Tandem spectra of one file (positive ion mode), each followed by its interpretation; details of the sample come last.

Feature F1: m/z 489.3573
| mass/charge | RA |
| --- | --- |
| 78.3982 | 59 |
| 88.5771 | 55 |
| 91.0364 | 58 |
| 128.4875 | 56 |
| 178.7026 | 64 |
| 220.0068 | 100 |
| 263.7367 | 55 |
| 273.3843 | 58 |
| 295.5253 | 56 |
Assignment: Tentative composition C30H49O5+. Another ion of the same compound would help confirm this. Some main peaks are unassigned, so the spectrum may be mixed.

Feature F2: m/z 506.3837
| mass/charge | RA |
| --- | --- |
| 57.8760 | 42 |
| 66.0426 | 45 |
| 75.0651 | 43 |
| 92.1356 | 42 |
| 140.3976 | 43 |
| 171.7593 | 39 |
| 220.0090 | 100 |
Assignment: Tentative composition C30H52NO5+. A better scan would help confirm this. Some main peaks are unassigned, so the spectrum may be mixed.

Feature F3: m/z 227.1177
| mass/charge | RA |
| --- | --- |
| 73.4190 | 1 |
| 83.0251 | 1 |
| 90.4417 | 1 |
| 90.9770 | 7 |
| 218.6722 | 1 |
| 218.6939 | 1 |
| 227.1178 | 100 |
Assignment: Ion formula C14H15N2O+; adduct and structure open. A better scan would help confirm this.

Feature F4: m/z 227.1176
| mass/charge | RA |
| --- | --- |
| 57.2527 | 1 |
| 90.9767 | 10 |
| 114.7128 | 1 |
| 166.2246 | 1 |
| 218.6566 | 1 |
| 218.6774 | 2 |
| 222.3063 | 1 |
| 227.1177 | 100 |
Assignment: Ion formula C14H15N2O+; adduct and structure open. A better scan would help confirm this.

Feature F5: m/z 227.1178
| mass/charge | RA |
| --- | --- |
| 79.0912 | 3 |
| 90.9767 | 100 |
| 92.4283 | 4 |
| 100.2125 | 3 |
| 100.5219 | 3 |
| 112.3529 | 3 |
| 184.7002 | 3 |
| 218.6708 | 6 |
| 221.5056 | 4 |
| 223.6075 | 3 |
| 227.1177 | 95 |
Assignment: Ion formula C14H15N2O+; adduct and structure open. A better scan would help confirm this. Some main peaks are unassigned, so the spectrum may be mixed.
